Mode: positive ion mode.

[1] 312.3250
big peaks [> 30 %]	57.0689 [C4H9+],72.0433 [C3H6NO+],100.0734
mid-size peaks [5–30 %]	55.0163 [C3H3O+],55.0509,56.0130,58.0679,73.0470,86.0651,101.0828,147.1620
small peaks [≤ 5 %]	102.0777
Likely formula C20H41NO ([M+H]+, ion C20H42NO+). Class: Fatty Acyls. Confidence 0.85. Retention 3.4 min.

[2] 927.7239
big peaks [> 30 %]	55.0537 [C4H7+],57.0695 [C4H9+],71.0844 [C5H11+],81.0688,95.0856 [C7H11+],335.2174,629.4817 [C39H65O6+]
mid-size peaks [5–30 %]	57.0334 [C3H5O+],67.0548 [C5H7+],69.0694 [C5H9+],83.0850 [C6H11+],91.0569,93.0719,94.0609,100.0891,109.1000,121.0986,123.1146,149.1343,151.1084 [C8H16NaO+],151.1376,165.1208,336.2186,375.2444,630.4666,671.4756,672.4878,673.5026
Ion formula probably C55H100NaO9+. Retention 3.4 min.

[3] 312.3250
big peaks [> 30 %]	55.0532 [C4H7+],72.0436 [C3H6NO+],100.0755 [C5H10NO+]
mid-size peaks [5–30 %]	55.0196,56.0542,57.0703 [C4H9+],58.0725,60.0816 [C3H10N+],69.0681 [C5H9+],73.0466,79.0514
Likely formula C20H41NO ([M+H]+, ion C20H42NO+). Class: Fatty Acyls. Confidence 0.86. Retention 3.4 min.

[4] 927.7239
big peaks [> 30 %]	57.0690 [C4H9+],67.0544 [C5H7+],69.0692 [C5H9+],71.0840 [C5H11+],81.0687,85.0998 [C6H13+],93.0684,95.0829,335.2151 [C18H32NaO4+],629.4661 [C35H65O9+]
mid-size peaks [5–30 %]	53.0354,55.0538 [C4H7+],83.0851 [C6H11+],91.0551 [C7H7+],95.0453 [C4H8NaO+],97.1001 [C7H13+],107.0880,109.0996,111.1144,121.0982,123.1165 [C9H15+],291.2303,321.2288 [C16H33O6+],336.2204,615.4885 [C37H68NaO5+],630.4752,671.4730,672.4736
Ion formula probably C55H100NaO9+. Retention 3.4 min.

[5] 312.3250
big peaks [> 30 %]	72.0428 [C3H6NO+],100.0747 [C5H10NO+]
mid-size peaks [5–30 %]	55.0522,57.0341 [C3H5O+],57.0704 [C4H9+],58.0633,60.0801 [C3H10N+],69.0706 [C5H9+],300.8425
small peaks [≤ 5 %]	73.0428
Likely formula C20H41NO ([M+H]+, ion C20H42NO+). Class: Fatty Acyls. Confidence 0.94. Retention 3.4 min.
Ranked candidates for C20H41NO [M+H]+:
N,N-dimethyloctadecanamide, CCCCCCCCCCCCCCCCCC(=O)N(C)C, p=0.30
something else, p=0.70

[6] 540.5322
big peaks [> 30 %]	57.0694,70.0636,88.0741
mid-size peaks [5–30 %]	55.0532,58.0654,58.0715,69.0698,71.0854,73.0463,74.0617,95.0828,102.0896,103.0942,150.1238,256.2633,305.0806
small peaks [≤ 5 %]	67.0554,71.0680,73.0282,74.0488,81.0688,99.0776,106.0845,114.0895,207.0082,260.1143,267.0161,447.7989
Formula candidates: C34H70NO3+ 0.79. Top candidate: [M+H]+ of C34H69NO3. Assuming C34H70NO3+: fragments: 256.2633 C16H34NO+, 106.0845 C4H12NO2+, 102.0896 C5H12NO+, 88.0741 C4H10NO+, 71.0854 C5H11+, 70.0636 C4H8N+, 69.0698 C5H9+, 67.0554 C5H7+, 58.0654 C3H8N+, 57.0694 C4H9+, 55.0532 C4H7+. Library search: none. Retention 3.4 min.

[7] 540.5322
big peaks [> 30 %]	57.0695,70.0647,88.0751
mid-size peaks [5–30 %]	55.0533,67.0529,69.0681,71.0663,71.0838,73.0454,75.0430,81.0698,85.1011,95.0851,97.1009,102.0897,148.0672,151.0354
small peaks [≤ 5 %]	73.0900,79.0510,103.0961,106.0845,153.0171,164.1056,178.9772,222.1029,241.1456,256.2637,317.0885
Formula candidates: C34H70NO3+ 0.75. Top candidate: [M+H]+ of C34H69NO3. Assuming C34H70NO3+: assigned ions: 106.0845 C4H12NO2+, 102.0897 C5H12NO+, 97.1009 C7H13+, 95.0851 C7H11+, 88.0751 C4H10NO+, 85.1011 C6H13+, 81.0698 C6H9+, 75.0430 C3H7O2+, 71.0838 C5H11+, 70.0647 C4H8N+, 69.0681 C5H9+, 67.0529 C5H7+, 57.0695 C4H9+, 55.0533 C4H7+. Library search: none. Retention 3.4 min.

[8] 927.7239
big peaks [> 30 %]	55.0540 [C4H7+],57.0702 [C4H9+],67.0540 [C5H7+],69.0692 [C5H9+],71.0851 [C5H11+],81.0695 [C6H9+],83.0845 [C6H11+],93.0701 [C7H9+],95.0835,109.0996,335.2159 [C18H32NaO4+],629.4755
mid-size peaks [5–30 %]	57.0334 [C3H5O+],68.0554,71.0481 [C4H7O+],79.0548 [C6H7+],82.0702,85.0994 [C6H13+],94.0407,109.0607 [C5H10NaO+],121.0975,135.1174 [C10H15+],321.2388,336.2118,615.4859 [C35H67O8+],630.4570,671.4827 [C39H68NaO7+],672.4810
Ion formula probably C55H100NaO9+. Retention 3.4 min.

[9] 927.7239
big peaks [> 30 %]	57.0691 [C4H9+],69.0676,81.0705 [C6H9+],83.0825,97.0998 [C7H13+],335.2140,629.4648 [C35H65O9+],672.4810
mid-size peaks [5–30 %]	55.0547 [C4H7+],56.0560,57.0328 [C3H5O+],71.0863 [C5H11+],83.0467 [C3H8NaO+],85.1016 [C6H13+],91.0532 [C7H7+],95.0864 [C7H11+],109.1006 [C8H13+],113.0918,121.1000,149.1290,167.1361,239.2325,321.2272 [C16H33O6+],336.2162,630.4969,671.4823 [C39H68NaO7+],773.4791,927.7119 [C55H100NaO9+ (precursor)]
Ion formula probably C55H100NaO9+. Retention 3.4 min.

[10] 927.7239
big peaks [> 30 %]	55.0539 [C4H7+],57.0691 [C4H9+],67.0535 [C5H7+],81.0685,85.0995 [C6H13+],95.0846 [C7H11+],335.2140
mid-size peaks [5–30 %]	69.0704 [C5H9+],70.0740,71.0868 [C5H11+],83.0857 [C6H11+],91.0526,93.0727,97.1003 [C7H13+],105.0729,109.1012 [C8H13+],123.0813 [C8H11O+],133.0991,149.1319 [C11H17+],221.1531 [C14H21O2+],321.2356,336.2206,361.2643,375.2449,629.4674 [C37H66NaO6+],630.4793,671.4812 [C39H68NaO7+],672.4803
Ion formula probably C55H100NaO9+. Retention 3.4 min.

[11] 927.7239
big peaks [> 30 %]	55.0556 [C4H7+],57.0686 [C4H9+],67.0525,69.0693 [C5H9+],71.0838 [C5H11+],81.0699 [C6H9+],85.1008 [C6H13+],95.0840,335.2119
mid-size peaks [5–30 %]	79.0526,81.0291,83.0835,93.0683,97.0996 [C7H13+],99.0769,107.0831,109.1012 [C8H13+],111.1038,121.0975,123.0803 [C8H11O+],147.1176 [C11H15+],329.3120,336.2151,375.2588,615.4883 [C37H68NaO5+],629.4608,671.4743,672.4898
Ion formula probably C55H100NaO9+. Retention 3.4 min.

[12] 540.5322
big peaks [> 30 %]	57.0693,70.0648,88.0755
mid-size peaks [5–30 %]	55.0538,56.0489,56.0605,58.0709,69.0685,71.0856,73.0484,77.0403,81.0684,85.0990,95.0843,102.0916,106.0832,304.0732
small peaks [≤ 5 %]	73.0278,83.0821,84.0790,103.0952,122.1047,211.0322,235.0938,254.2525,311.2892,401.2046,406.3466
Formula candidates: C34H70NO3+ 0.81. Top candidate: [M+H]+ of C34H69NO3. Assuming C34H70NO3+: fragments: 102.0916 C5H12NO+, 95.0843 C7H11+, 88.0755 C4H10NO+, 84.0790 C5H10N+, 81.0684 C6H9+, 71.0856 C5H11+, 70.0648 C4H8N+, 69.0685 C5H9+, 57.0693 C4H9+, 56.0489 C3H6N+, 55.0538 C4H7+. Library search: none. Retention 3.4 min.

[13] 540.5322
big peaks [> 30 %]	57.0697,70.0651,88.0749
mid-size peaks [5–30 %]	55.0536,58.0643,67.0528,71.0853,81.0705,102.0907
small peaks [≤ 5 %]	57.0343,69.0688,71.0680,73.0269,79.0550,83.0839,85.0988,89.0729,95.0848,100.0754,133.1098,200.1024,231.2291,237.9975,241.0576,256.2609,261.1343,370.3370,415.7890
Formula candidates: C34H70NO3+ 0.75. Top candidate: [M+H]+ of C34H69NO3. Assuming C34H70NO3+: assigned ions: 256.2609 C16H34NO+, 102.0907 C5H12NO+, 88.0749 C4H10NO+, 81.0705 C6H9+, 71.0853 C5H11+, 70.0651 C4H8N+, 67.0528 C5H7+, 58.0643 C3H8N+, 57.0697 C4H9+, 57.0343 C3H5O+, 55.0536 C4H7+. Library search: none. Retention 3.5 min.

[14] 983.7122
big peaks [> 30 %]	335.2148 [C18H32NaO4+],671.4858,685.4560
mid-size peaks [5–30 %]	55.0537 [C4H7+],57.0702 [C4H9+],67.0534 [C5H7+],69.0678,71.0838 [C5H11+],81.0695 [C6H9+],83.0858 [C6H11+],85.1000 [C6H13+],93.0700 [C7H9+],95.0846 [C7H11+],97.0610 [C4H10NaO+],97.0971,109.0995,113.0927,139.1076 [C7H16NaO+],305.2085,317.2049 [C18H30NaO3+],321.2462,336.2180,375.2467 [C21H36NaO4+],672.4863,672.5162,673.4831,686.4672,983.7107 [C57H100NaO11+ (precursor)]
Likely formula C57H100O11 ([M+Na]+, ion C57H100NaO11+). Class: Glycerolipids. Confidence 0.93. Retention 3.5 min.

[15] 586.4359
big peaks [> 30 %]	57.0698 [C4H9+],250.0627
mid-size peaks [5–30 %]	55.0544 [C4H7+],91.0543 [C7H7+],147.1174 [C11H15+],156.0191,170.0347,174.0290,184.0507,230.0934,251.0651,306.1230 [C16H21NO3P+],307.1313
small peaks [≤ 5 %]	58.0724,70.0618,72.0772,95.0450,95.0882,117.0682,148.1194,185.0445,194.0638,197.1835,215.0242,226.0976,362.1832,364.1820,422.2338
Ion formula probably C36H61NO3P+. Class: Benzene and substituted derivatives. Confidence 0.54. Retention 3.5 min.

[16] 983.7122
big peaks [> 30 %]	81.0702 [C6H9+],95.0831,335.2156 [C18H32NaO4+],671.4809,672.4791,685.4632
mid-size peaks [5–30 %]	57.0700 [C4H9+],67.0533 [C5H7+],69.0679,70.0731,71.0856 [C5H11+],79.0526,91.0532 [C7H7+],93.0696 [C7H9+],107.0875,109.0987,121.0996,127.1070,133.1029,135.1150,167.1077 [C10H15O2+],305.2008,321.2377 [C18H34NaO3+],336.2276,375.2495,673.4744,686.4630,983.7186 [C57H100NaO11+ (precursor)]
Ion formula probably C57H100NaO11+. Confidence 0.71. Retention 3.5 min.

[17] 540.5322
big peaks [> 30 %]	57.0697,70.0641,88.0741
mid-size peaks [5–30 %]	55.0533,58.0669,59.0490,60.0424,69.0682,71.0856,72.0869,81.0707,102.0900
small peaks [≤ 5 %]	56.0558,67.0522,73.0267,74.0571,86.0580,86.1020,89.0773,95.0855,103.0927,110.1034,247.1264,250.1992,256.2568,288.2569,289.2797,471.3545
Formula candidates: C34H70NO3+ 0.83. Top candidate: [M+H]+ of C34H69NO3. Assuming C34H70NO3+: main product ions: 102.0900 C5H12NO+, 95.0855 C7H11+, 88.0741 C4H10NO+, 81.0707 C6H9+, 71.0856 C5H11+, 70.0641 C4H8N+, 69.0682 C5H9+, 59.0490 C3H7O+, 57.0697 C4H9+, 55.0533 C4H7+. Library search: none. Retention 3.5 min.

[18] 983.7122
big peaks [> 30 %]	55.0547 [C4H7+],57.0703 [C4H9+],67.0532,69.0679,71.0862 [C5H11+],79.0517,81.0695 [C6H9+],95.0855 [C7H11+],113.0936,335.2178,671.4753 [C37H67O10+],672.4769,685.4532,686.4526
mid-size peaks [5–30 %]	73.0608,83.0830,85.0637 [C5H9O+],93.0689 [C7H9+],96.0877,97.0650 [C6H9O+],121.0981,175.1436,306.2035,336.2102,375.2466 [C21H36NaO4+],629.4725,673.4775,673.5028
Likely formula C57H100O11 ([M+Na]+, ion C57H100NaO11+). Class: Glycerolipids. Confidence 0.91. Retention 3.5 min.

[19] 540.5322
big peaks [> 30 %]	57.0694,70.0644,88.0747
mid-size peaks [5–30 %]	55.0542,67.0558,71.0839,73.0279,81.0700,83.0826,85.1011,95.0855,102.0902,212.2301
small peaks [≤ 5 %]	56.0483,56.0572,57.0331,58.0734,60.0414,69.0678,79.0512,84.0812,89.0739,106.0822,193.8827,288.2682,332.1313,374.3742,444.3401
Formula candidates: C34H70NO3+ 0.74. Top candidate: [M+H]+ of C34H69NO3. Assuming C34H70NO3+: assigned ions: 102.0902 C5H12NO+, 95.0855 C7H11+, 88.0747 C4H10NO+, 85.1011 C6H13+, 84.0812 C5H10N+, 81.0700 C6H9+, 73.0279 C3H5O2+, 71.0839 C5H11+, 70.0644 C4H8N+, 57.0694 C4H9+, 57.0331 C3H5O+, 55.0542 C4H7+. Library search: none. Retention 3.5 min.

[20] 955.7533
big peaks [> 30 %]	55.0539 [C4H7+],67.0537 [C5H7+],69.0685 [C5H9+],81.0678,83.0845 [C6H11+],85.0999 [C6H13+],93.0674,95.0846 [C7H11+],97.0998 [C7H13+],109.1000,321.2390,657.5035,658.4999
mid-size peaks [5–30 %]	55.0157 [CH4NaO+],57.0707 [C4H9+],71.0863 [C5H11+],79.0539 [C6H7+],82.0724,101.0635,107.0842,121.0980,135.1125,155.1414 [C10H19O+],171.0996,353.2196,361.2626,659.4987 [C35H72NaO9+],767.8942
Ion formula probably C57H104NaO9+. Retention 3.5 min.

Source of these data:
Source: Antarctic bacteria
MS platform: Agilent QTOF
Sample metadata: medium: M2; treatment: lipopolysaccharide (LPS)
Project: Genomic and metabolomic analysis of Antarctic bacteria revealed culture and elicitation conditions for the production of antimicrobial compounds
Tags: Metabolome, Antarctic, Bacteria
